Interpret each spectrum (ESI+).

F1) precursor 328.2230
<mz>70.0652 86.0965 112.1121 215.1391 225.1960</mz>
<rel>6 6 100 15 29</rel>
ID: Ion C16H30N3O4+, likely [M+H]+ of C16H29N3O4; structure open. It comes off at 3.7 min.
Fragment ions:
- 70.0652 = C4H8N+
- 86.0965 = C5H12N+
- 112.1121 = C7H14N+
- 215.1391 = C10H19N2O3+ (C6H11NO lost)
- 225.1960 = C13H25N2O+ (C3H5NO3 lost)

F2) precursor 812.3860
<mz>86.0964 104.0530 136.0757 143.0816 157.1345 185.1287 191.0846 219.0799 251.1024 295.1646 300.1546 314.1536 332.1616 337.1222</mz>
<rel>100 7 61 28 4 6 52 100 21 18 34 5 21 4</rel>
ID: Fragments with one fitting formula: 143.0816 C6H11N2O2+, 136.0757 C8H10NO+, 86.0964 C5H12N+. Possible markers: 136.0757 (tyrosine immonium), 86.0964 (leucine or isoleucine immonium). It comes off at 3.7 min.

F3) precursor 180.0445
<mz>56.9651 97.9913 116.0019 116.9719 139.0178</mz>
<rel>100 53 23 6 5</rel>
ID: Probably not a sample metabolite as such: calcium adduct ion, CaC6H10N3O+. It comes off at 3.6 min.

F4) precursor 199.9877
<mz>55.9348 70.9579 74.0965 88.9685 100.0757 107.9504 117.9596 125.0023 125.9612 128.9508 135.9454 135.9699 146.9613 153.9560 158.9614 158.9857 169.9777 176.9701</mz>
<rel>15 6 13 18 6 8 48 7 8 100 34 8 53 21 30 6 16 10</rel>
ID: Reads as inorganic or metal-containing ion. It comes off at 3.6 min.

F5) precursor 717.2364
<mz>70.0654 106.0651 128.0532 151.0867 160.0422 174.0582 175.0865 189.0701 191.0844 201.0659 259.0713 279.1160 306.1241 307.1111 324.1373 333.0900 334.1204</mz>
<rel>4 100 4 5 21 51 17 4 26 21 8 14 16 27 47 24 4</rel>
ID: Tentatively CC1(C)SC(CN(C(=O)O)C(=O)C(NC(=O)C(NC(=O)C(N)c2ccccc2)C2NC(C(=O)O)C(C)(C)S2)c2ccccc2)NC1C(=O)O or a related isomer (C32H40N6O9S2, [M+H]+). Likely class: Carboxylic acids and derivatives. It comes off at 3.8 min.
Candidates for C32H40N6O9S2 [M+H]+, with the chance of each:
- CC1(C)SC(CN(C(=O)O)C(=O)C(NC(=O)C(NC(=O)C(N)c2ccccc2)C2NC(C(=O)O)C(C)(C)S2)c2ccccc2)NC1C(=O)O: 40%
- CC1(C)SC(C(NC(=O)C(NC(=O)C(NC(=O)C(N)c2ccccc2)C2NC(C(=O)O)C(C)(C)S2)c2ccccc2)C(=O)O)NC1C(=O)O: 16%
- none of these: 44%
Fragment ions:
- 70.0654 = C4H8N+
- 106.0651 = C7H8N+
- 128.0532 = C6H10NS+
- 151.0867 = C8H11N2O+
- 160.0422 = C6H10NO2S+
- 174.0582 = C7H12NO2S+
- 175.0865 = C10H11N2O+
- 191.0844 = C7H15N2O2S+
- 306.1241 = C18H16N3O2+

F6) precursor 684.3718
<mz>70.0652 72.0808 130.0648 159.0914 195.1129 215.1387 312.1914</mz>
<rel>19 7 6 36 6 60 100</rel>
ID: Tentative composition C34H50N7O8+. Another ion of the same compound would help confirm this. It comes off at 3.7 min.
Fragment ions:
- 70.0652 = C4H8N+
- 72.0808 = C4H10N+
- 130.0648 = C9H8N+
- 159.0914 = C10H11N2+
- 195.1129 = C10H15N2O2+
- 215.1387 = C10H19N2O3+
- 312.1914 = C15H26N3O4+

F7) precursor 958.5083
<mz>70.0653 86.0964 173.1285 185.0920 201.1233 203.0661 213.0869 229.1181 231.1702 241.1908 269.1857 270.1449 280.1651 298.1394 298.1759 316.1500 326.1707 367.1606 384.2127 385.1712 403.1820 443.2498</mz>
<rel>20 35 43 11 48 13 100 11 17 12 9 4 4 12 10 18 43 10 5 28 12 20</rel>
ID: Tentative composition C42H72N9O16+. It comes off at 3.8 min.
Fragment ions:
- 70.0653 = C4H8N+
- 86.0964 = C5H12N+
- 173.1285 = C8H17N2O2+
- 185.0920 = C8H13N2O3+
- 201.1233 = C9H17N2O3+
- 203.0661 = C7H11N2O5+
- 213.0869 = C9H13N2O4+
- 229.1181 = C10H17N2O4+
- 231.1702 = C11H23N2O3+
- 241.1908 = C13H25N2O2+
- 269.1857 = C14H25N2O3+
- 270.1449 = C12H20N3O4+
- 280.1651 = C14H22N3O3+
- 298.1394 = C13H20N3O5+
- 298.1759 = C14H24N3O4+
- 316.1500 = C13H22N3O6+
- 326.1707 = C15H24N3O5+
- 384.2127 = C18H30N3O6+

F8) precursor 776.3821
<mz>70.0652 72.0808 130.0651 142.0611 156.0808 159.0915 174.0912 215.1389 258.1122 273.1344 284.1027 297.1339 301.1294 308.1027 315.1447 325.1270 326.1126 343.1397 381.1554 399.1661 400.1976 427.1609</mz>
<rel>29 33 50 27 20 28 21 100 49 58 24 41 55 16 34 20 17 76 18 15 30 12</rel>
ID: Tentative composition C36H54N7O12+. It comes off at 3.6 min.
Fragment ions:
- 70.0652 = C4H8N+
- 72.0808 = C4H10N+
- 130.0651 = C9H8N+
- 142.0611 = C5H8N3O2+
- 156.0808 = C11H10N+
- 159.0915 = C10H11N2+
- 174.0912 = C11H12NO+
- 215.1389 = C10H19N2O3+
- 258.1122 = C15H16NO3+
- 273.1344 = C14H17N4O2+
- 284.1027 = C15H14N3O3+
- 301.1294 = C15H17N4O3+
- 308.1027 = C17H14N3O3+
- 325.1270 = C14H19N3O6+•

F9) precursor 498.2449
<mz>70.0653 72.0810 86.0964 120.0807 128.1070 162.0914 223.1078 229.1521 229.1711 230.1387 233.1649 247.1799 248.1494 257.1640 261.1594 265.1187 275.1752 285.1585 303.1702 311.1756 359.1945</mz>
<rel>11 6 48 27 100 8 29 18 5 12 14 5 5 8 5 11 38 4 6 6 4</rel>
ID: Ion C23H36N3O9+, likely [M+H]+ of C23H35N3O9; structure open. It comes off at 3.7 min.
Fragment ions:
- 70.0653 = C4H8N+
- 72.0810 = C4H10N+
- 86.0964 = C5H12N+
- 120.0807 = C8H10N+
- 128.1070 = C7H14NO+
- 162.0914 = C10H12NO+
- 223.1078 = C11H15N2O3+
- 230.1387 = C11H20NO4+
- 233.1649 = C14H21N2O+
- 247.1799 = C15H23N2O+
- 248.1494 = C11H22NO5+
- 257.1640 = C16H21N2O+
- 261.1594 = C15H21N2O2+
- 265.1187 = C13H17N2O4+
- 275.1752 = C16H23N2O2+
- 303.1702 = C17H23N2O3+ (C6H13NO6 lost)

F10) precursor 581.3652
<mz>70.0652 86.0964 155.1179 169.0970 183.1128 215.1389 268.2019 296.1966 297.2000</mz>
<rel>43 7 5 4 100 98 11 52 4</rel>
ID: Ion C28H49N6O7+, likely [M+H]+ of C28H48N6O7; structure open. Likely class: Polypeptides. This scan alone may not settle the call. It comes off at 3.6 min.
Fragment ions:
- 70.0652 = C4H8N+
- 86.0964 = C5H12N+
- 155.1179 = C8H15N2O+
- 169.0970 = C8H13N2O2+
- 183.1128 = C9H15N2O2+
- 215.1389 = C10H19N2O3+
- 268.2019 = C14H26N3O2+
- 296.1966 = C15H26N3O3+

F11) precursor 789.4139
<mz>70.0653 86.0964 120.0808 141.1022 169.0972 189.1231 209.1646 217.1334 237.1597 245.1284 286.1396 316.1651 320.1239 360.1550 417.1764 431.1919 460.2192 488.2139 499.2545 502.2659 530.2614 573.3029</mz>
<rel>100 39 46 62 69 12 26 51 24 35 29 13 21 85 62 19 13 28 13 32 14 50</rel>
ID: Tentative composition C37H57N8O11+. It comes off at 3.7 min.
Fragment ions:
- 70.0653 = C4H8N+
- 86.0964 = C5H12N+
- 120.0808 = C8H10N+
- 141.1022 = C7H13N2O+
- 169.0972 = C8H13N2O2+
- 189.1231 = C8H17N2O3+
- 209.1646 = C12H21N2O+
- 217.1334 = C13H17N2O+
- 237.1597 = C13H21N2O2+
- 245.1284 = C14H17N2O2+
- 286.1396 = C12H20N3O5+
- 316.1651 = C17H22N3O3+
- 320.1239 = C15H18N3O5+
- 360.1550 = C18H22N3O5+
- 460.2192 = C22H30N5O6+
- 530.2614 = C26H36N5O7+

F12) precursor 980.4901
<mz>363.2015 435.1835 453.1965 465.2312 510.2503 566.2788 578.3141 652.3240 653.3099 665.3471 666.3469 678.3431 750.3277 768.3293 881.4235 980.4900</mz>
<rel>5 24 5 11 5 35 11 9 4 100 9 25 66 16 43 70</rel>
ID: Tentative composition C42H71N9NaO16+. It comes off at 3.8 min.

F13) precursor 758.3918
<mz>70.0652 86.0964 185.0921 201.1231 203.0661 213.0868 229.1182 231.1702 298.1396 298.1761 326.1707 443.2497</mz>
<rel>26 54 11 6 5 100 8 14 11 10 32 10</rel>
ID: Ion C33H56N7O13+, likely [M+H]+ of C33H55N7O13; structure open. It comes off at 3.6 min.
Fragment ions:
- 70.0652 = C4H8N+
- 86.0964 = C5H12N+
- 185.0921 = C8H13N2O3+
- 201.1231 = C9H17N2O3+
- 203.0661 = C7H11N2O5+
- 213.0868 = C9H13N2O4+
- 229.1182 = C10H17N2O4+
- 231.1702 = C11H23N2O3+
- 298.1396 = C13H20N3O5+
- 298.1761 = C14H24N3O4+
- 326.1707 = C15H24N3O5+

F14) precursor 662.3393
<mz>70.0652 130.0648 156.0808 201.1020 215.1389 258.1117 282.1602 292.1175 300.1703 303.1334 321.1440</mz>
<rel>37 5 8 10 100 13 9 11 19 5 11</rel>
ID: Tentative composition C32H48N5O10+. It comes off at 3.9 min.
Fragment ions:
- 70.0652 = C4H8N+
- 130.0648 = C9H8N+
- 156.0808 = C11H10N+
- 201.1020 = C12H13N2O+
- 215.1389 = C10H19N2O3+
- 258.1117 = C15H16NO3+
- 282.1602 = C17H20N3O+
- 292.1175 = C15H18NO5+
- 300.1703 = C17H22N3O2+
- 303.1334 = C16H19N2O4+
- 321.1440 = C16H21N2O5+

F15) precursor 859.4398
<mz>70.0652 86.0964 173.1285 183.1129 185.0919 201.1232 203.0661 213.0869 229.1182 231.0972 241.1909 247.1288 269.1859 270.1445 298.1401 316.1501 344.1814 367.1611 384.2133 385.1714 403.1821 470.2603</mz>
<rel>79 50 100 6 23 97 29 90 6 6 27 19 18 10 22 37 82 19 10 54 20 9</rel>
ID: Ion C37H63N8O15+, likely [M+H]+ of C37H62N8O15; structure open. It comes off at 3.6 min.
Fragment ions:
- 70.0652 = C4H8N+
- 86.0964 = C5H12N+
- 173.1285 = C8H17N2O2+
- 183.1129 = C9H15N2O2+
- 185.0919 = C8H13N2O3+
- 201.1232 = C9H17N2O3+
- 203.0661 = C7H11N2O5+
- 213.0869 = C9H13N2O4+
- 229.1182 = C10H17N2O4+
- 231.0972 = C9H15N2O5+
- 241.1909 = C13H25N2O2+
- 247.1288 = C10H19N2O5+
- 269.1859 = C14H25N2O3+
- 270.1445 = C12H20N3O4+
- 298.1401 = C13H20N3O5+
- 316.1501 = C13H22N3O6+
- 344.1814 = C15H26N3O6+
- 367.1611 = C16H23N4O6+

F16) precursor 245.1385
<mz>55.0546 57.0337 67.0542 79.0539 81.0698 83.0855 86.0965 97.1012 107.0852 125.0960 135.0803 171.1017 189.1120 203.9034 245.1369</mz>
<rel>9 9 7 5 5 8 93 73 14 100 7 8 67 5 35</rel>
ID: Fragments with one fitting formula: 171.1017 C9H15O3+, 125.0960 C8H13O+, 107.0852 C8H11+, 97.1012 C7H13+, 86.0965 C5H12N+, 83.0855 C6H11+, 67.0542 C5H7+, 57.0337 C3H5O+, 55.0546 C4H7+. Possible markers: 86.0965 (leucine or isoleucine immonium). It comes off at 3.7 min.

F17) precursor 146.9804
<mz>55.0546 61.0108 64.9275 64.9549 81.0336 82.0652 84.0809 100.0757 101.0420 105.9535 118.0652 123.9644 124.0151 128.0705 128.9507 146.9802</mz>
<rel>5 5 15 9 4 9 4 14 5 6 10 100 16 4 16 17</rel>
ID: Reads as inorganic or metal-containing ion. This scan alone may not settle the call. It comes off at 3.7 min.

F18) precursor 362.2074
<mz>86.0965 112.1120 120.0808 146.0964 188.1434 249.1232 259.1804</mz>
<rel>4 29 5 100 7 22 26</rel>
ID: Ion C19H28N3O4+, likely [M+H]+ of C19H27N3O4; structure open. Likely class: Carboxylic acids and derivatives. It comes off at 3.8 min.
Fragment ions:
- 86.0965 = C5H12N+
- 112.1120 = C7H14N+
- 120.0808 = C8H10N+
- 146.0964 = C10H12N+
- 188.1434 = C13H18N+ (C6H10N2O4 lost)
- 249.1232 = C13H17N2O3+ (C6H11NO lost)
- 259.1804 = C16H23N2O+ (C3H5NO3 lost)

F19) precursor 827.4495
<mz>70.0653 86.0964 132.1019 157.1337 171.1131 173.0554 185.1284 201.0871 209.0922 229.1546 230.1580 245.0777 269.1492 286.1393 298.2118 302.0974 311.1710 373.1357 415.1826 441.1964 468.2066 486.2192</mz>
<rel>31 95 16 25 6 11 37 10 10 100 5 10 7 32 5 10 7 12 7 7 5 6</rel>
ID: Tentative composition C37H63N8O13+. It comes off at 3.6 min.
Fragment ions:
- 70.0653 = C4H8N+
- 86.0964 = C5H12N+
- 132.1019 = C6H14NO2+
- 157.1337 = C8H17N2O+
- 171.1131 = C8H15N2O2+
- 173.0554 = C6H9N2O4+
- 185.1284 = C9H17N2O2+
- 201.0871 = C8H13N2O4+
- 209.0922 = C10H13N2O3+
- 229.1546 = C11H21N2O3+
- 269.1492 = C13H21N2O4+
- 286.1393 = C12H20N3O5+
- 298.2118 = C15H28N3O3+
- 468.2066 = C19H34NO12+

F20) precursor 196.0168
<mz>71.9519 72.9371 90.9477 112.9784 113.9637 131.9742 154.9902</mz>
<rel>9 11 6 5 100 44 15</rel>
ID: Reads as inorganic or metal-containing ion. It comes off at 3.9 min.

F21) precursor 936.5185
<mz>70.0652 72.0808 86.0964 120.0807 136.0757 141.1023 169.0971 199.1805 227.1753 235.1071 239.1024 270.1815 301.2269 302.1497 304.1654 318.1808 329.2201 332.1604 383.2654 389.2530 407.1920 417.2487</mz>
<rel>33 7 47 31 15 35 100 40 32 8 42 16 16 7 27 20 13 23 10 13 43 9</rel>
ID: Tentative composition C47H70N9O11+. It comes off at 3.9 min.
Fragment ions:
- 70.0652 = C4H8N+
- 72.0808 = C4H10N+
- 86.0964 = C5H12N+
- 120.0807 = C8H10N+
- 136.0757 = C8H10NO+
- 141.1023 = C7H13N2O+
- 169.0971 = C8H13N2O2+
- 199.1805 = C11H23N2O+
- 227.1753 = C12H23N2O2+
- 235.1071 = C12H15N2O3+
- 239.1024 = C11H15N2O4+
- 270.1815 = C13H24N3O3+
- 301.2269 = C19H29N2O+
- 302.1497 = C16H20N3O3+
- 304.1654 = C16H22N3O3+
- 318.1808 = C17H24N3O3+
- 329.2201 = C16H25N8+
- 332.1604 = C17H22N3O4+
- 383.2654 = C19H35N4O4+
- 389.2530 = C20H37O7+

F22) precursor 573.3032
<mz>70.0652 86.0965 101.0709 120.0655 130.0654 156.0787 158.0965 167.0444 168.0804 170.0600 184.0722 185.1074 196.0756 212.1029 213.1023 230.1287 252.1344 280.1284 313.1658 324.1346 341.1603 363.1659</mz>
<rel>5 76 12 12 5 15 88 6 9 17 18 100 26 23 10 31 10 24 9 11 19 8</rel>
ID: Ion C28H41N6O7+, likely [M+H]+ of C28H40N6O7; structure open. This scan alone may not settle the call. It comes off at 3.6 min.
Candidates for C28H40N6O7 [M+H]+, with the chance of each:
- CCC(C)C(NC(=O)C(NC(=O)C(Cc1c[nH]c2ccccc12)NC(=O)C1CCCN1C(=O)CN)C(C)O)C(=O)O (in silico): 8%
- CCC(C)C(NC(=O)C(Cc1c[nH]c2ccccc12)NC(=O)C(NC(=O)CNC(=O)C1CCCN1)C(C)O)C(=O)O: 6%
- none of these: 86%
Fragment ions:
- 70.0652 = C4H8N+
- 86.0965 = C5H12N+
- 101.0709 = C4H9N2O+
- 120.0655 = C4H10NO3+
- 130.0654 = C9H8N+
- 158.0965 = C11H12N+
- 167.0444 = C7H7N2O3+
- 168.0804 = C12H10N+
- 170.0600 = C11H8NO+
- 184.0722 = C7H10N3O3+
- 185.1074 = C12H13N2+
- 196.0756 = C13H10NO+
- 212.1029 = C9H14N3O3+
- 213.1023 = C13H13N2O+
- 230.1287 = C13H16N3O+
- 252.1344 = C12H18N3O3+
- 280.1284 = C13H18N3O4+
- 313.1658 = C17H21N4O2+
- 324.1346 = C18H18N3O3+
- 363.1659 = C17H23N4O5+

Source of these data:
Source given for the study: Mammalia
MS platform: Q Exactive
Preparation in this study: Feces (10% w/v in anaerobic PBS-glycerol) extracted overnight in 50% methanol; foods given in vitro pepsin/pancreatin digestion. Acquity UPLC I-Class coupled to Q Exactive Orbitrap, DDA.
Run details: method: LC-MS/MS, Q Exactive, DDA; extract: 50% methanol; material: in vitro digested food
Title: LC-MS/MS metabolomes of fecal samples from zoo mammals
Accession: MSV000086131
